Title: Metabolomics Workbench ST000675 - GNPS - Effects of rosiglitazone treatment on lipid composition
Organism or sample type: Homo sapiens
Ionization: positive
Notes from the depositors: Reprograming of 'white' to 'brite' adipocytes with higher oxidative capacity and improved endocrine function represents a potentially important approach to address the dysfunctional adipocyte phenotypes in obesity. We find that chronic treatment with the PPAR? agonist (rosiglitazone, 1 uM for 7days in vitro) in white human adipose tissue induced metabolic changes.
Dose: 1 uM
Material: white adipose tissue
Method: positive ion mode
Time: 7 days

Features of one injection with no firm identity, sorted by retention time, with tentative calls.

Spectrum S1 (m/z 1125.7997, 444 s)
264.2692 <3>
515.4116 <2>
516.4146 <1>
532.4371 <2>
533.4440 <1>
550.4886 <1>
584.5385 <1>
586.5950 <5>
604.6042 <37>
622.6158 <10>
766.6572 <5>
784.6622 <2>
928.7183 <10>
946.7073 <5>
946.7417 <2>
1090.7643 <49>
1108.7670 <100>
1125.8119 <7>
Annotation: Neutral losses: H2O + NH3 to 1090.7643. Ion C58H113N2O18+, likely [M+NH4]+ of C58H109NO18; structure open.
Candidates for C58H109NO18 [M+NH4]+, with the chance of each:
CCCCCCCCCCCCCC=CC(O)C(COC1OC(CO)C(OC2OC(CO)C(OC3OC(CO)C(O)C(O)C3O)C(O)C2O)C(O)C1O)NC(=O)CCCCCCCCCCCCCCCCCCCCC (7%)
iGb3Cer d18:0/22:1, CCCCCCCCC=CCCCCCCCCCCCC(=O)NC(COC1OC(CO)C(OC2OC(CO)C(O)C(OC3OC(CO)C(O)C(O)C3O)C2O)C(O)C1O)C(O)CCCCCCCCCCCCCCC (6%)
CCCCCCCCCCCCCC=CC(O)C(COC1OC(COC2OC(CO)C(OC3OC(CO)C(O)C(O)C3O)C(O)C2O)C(O)C(O)C1O)NC(=O)CCCCCCCCCCCCCCCCCCCCC (3%)
not listed (84%)

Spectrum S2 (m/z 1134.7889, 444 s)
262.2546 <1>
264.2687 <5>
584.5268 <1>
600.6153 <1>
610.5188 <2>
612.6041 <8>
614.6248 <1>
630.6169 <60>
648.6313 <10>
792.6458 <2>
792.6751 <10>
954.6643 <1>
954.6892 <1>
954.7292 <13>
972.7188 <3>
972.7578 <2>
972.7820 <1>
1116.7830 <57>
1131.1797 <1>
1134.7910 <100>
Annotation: Neutral losses: H2O to 1116.7830, C6H12O6 to 954.7292. Ion C60H112NO18+, likely [M+H]+ of C60H111NO18; structure open. Class: Sphingolipids.
Candidates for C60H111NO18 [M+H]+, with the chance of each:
CCCCCCCCCC=CCCC=CC(O)C(COC1OC(CO)C(OC2OC(CO)C(OC3OC(CO)C(O)C(O)C3O)C(O)C2O)C(O)C1O)NC(=O)CCCCCCCCCCCCCCCCCCCCCCC (13%)
CCCCCCCCCCCCCCCCCCCCCCCCCCCCCC=CCCC=CC(O)C(COC1OC(CO)C(OC2OC(CO)C(OC3OC(CO)C(O)C(O)C3O)C(O)C2O)C(O)C1O)NC(=O)CCC (9%)
CCCC=CCCC=CC(O)C(COC1OC(CO)C(OC2OC(CO)C(OC3OC(CO)C(O)C(O)C3O)C(O)C2O)C(O)C1O)NC(=O)CCCCCCCCCCCCCCCCCCCCCCCCCCCCC (5%)
iGb3Cer d18:1/24:1, CCCCCCCCC=CCCCCCCCCCCCCCC(=O)NC(COC1OC(CO)C(OC2OC(CO)C(O)C(OC3OC(CO)C(O)C(O)C3O)C2O)C(O)C1O)C(O)C=CCCCCCCCCCCCCC (4%)
CCCCCCCCCCCCCCCCCCCCCCCCCCCCC=CCCC=CC(O)C(COC1OC(CO)C(OC2OC(CO)C(OC3OC(CO)C(O)C(O)C3O)C(O)C2O)C(O)C1O)NC(=O)CCCC (4%)
not listed (65%)

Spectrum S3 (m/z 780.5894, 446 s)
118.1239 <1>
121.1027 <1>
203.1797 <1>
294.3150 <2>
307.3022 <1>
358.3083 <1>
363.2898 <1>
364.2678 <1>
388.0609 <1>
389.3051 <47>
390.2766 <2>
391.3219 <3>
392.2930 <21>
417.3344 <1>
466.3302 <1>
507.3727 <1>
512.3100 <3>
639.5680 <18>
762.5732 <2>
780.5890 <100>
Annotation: Tentatively the lipid PE O-40:5 (C45H82NO7P, [M+H]+).

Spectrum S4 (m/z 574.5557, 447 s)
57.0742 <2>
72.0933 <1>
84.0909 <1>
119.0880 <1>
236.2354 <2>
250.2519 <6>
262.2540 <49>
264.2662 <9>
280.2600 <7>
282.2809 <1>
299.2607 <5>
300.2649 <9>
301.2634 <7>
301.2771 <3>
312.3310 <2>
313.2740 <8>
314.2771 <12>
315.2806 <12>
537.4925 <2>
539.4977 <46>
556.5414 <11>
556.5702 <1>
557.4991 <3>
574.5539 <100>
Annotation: Assigned ions: 556.5414 C38H70NO+, 262.2540 C18H32N+, 250.2519 C17H32N+. Ion formula probably C38H72NO2+.

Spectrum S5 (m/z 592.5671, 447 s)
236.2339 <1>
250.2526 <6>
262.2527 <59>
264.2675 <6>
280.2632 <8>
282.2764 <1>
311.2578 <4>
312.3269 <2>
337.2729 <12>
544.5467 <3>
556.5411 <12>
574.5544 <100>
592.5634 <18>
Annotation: Tentatively the lipid Cer 38:2;O2 (C38H73NO3, [M+H]+).

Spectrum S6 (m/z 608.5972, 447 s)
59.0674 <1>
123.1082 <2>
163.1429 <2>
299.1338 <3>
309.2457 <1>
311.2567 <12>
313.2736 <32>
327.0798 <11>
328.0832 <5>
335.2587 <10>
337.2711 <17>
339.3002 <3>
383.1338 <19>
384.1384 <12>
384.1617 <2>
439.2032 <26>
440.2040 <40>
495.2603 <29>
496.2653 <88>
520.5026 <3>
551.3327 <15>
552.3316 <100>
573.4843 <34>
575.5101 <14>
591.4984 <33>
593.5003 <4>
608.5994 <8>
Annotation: Assigned ions: 313.2736 C19H37O3+, 311.2567 C19H35O3+. Ion formula probably C39H78NO3+. Some main peaks are unassigned, so the spectrum may be mixed.

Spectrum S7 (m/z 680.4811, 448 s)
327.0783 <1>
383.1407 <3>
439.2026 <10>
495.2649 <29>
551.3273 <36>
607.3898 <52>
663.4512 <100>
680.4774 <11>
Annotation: Assigned ions: 663.4512 C42H64O4P+, 607.3898 C38H56O4P+, 551.3273 C34H48O4P+, 495.2649 C30H40O4P+. Likely Tris(2,4-di-tert-butylphenyl)phosphate, CC(C)(C)c1ccc(OP(=O)(Oc2ccc(C(C)(C)C)cc2C(C)(C)C)Oc2ccc(C(C)(C)C)cc2C(C)(C)C)c(C(C)(C)C)c1 (C42H63O4P, [M+NH4]+).
Candidates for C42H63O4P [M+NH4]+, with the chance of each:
Tris(2,4-di-tert-butylphenyl)phosphate, CC(C)(C)c1ccc(OP(=O)(Oc2ccc(C(C)(C)C)cc2C(C)(C)C)Oc2ccc(C(C)(C)C)cc2C(C)(C)C)c(C(C)(C)C)c1 (73%)
not listed (27%)

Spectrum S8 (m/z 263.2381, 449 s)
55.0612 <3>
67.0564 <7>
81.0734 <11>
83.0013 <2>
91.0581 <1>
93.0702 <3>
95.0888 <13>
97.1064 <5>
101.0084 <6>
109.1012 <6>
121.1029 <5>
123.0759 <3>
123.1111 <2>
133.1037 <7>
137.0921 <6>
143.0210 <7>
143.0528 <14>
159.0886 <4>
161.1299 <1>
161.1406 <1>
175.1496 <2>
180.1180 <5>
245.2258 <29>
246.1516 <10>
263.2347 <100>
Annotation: Low-mass fragments fit 121.1029 C9H13+, 93.0702 C7H9+. Formula: undetermined. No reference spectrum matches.

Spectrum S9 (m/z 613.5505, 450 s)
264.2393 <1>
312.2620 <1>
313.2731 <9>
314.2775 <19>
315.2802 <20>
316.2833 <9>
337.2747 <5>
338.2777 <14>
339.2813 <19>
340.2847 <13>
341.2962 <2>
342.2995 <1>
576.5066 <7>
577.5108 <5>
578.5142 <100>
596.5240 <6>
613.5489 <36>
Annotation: Neutral losses: H2O + NH3 to 578.5142. Ion formula probably C36H73N2O5+.

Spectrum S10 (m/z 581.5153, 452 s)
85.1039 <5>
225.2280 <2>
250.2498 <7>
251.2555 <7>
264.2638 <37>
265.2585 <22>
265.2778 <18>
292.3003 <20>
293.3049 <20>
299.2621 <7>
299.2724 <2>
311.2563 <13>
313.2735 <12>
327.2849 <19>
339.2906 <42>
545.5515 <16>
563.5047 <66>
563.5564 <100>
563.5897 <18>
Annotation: Neutral losses: H2O to 563.5047. The ion is C36H69O5+. Some main peaks are unassigned, so the spectrum may be mixed.

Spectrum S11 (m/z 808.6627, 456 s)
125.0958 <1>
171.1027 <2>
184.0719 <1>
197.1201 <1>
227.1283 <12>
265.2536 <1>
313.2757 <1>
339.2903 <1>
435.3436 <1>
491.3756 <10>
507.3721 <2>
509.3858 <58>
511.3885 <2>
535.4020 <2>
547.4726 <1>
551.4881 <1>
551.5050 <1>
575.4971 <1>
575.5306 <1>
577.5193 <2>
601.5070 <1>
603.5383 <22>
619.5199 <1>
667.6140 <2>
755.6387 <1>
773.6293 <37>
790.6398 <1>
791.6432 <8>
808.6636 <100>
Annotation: Neutral losses: NH3 to 791.6432, H2O + NH3 to 773.6293. Ion formula probably C48H90NO8+.

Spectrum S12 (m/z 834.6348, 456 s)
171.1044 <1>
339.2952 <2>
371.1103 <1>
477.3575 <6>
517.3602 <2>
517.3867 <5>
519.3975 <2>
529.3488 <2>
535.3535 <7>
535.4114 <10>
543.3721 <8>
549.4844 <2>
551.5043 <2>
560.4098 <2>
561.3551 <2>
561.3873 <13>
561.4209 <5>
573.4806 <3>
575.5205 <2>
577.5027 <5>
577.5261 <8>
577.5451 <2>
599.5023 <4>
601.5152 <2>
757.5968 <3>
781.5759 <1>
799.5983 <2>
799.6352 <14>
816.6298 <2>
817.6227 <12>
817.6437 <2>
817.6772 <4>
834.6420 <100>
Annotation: Neutral losses: H2O to 816.6298, H2O + NH3 to 799.5983. Formula: undetermined. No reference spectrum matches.

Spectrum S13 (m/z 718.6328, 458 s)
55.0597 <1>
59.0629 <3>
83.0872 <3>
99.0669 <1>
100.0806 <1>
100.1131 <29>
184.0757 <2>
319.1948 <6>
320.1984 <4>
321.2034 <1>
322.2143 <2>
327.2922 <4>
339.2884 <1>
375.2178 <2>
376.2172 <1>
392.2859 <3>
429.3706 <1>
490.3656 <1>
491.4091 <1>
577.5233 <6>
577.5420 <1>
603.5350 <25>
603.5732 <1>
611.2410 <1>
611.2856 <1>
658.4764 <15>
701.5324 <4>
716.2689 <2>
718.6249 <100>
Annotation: Low-mass fragments fit 100.1131 C6H14N+, 83.0872 C6H11+. Formula: undetermined. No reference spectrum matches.

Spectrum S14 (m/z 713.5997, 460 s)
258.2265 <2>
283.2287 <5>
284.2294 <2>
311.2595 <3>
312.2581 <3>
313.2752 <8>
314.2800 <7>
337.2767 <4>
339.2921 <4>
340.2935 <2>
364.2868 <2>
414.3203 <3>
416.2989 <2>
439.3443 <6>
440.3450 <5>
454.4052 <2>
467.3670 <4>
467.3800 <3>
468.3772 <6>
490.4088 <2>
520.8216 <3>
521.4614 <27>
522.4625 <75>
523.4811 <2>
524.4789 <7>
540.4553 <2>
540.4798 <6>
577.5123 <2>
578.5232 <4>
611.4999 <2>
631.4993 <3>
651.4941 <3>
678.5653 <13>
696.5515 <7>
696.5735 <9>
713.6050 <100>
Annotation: Neutral losses: NH3 to 696.5735, H2O + NH3 to 678.5653. Formula: undetermined. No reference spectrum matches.

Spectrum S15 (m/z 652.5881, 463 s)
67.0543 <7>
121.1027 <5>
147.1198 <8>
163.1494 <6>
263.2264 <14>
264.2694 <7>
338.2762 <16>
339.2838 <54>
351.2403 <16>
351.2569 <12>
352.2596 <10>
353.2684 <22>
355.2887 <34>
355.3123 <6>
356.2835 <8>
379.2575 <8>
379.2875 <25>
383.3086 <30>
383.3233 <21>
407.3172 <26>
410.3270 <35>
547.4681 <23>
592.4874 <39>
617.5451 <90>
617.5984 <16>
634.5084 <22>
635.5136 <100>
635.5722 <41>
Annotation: Low-mass fragments fit 163.1494 C12H19+, 67.0543 C5H7+. Formula: undetermined. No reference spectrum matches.
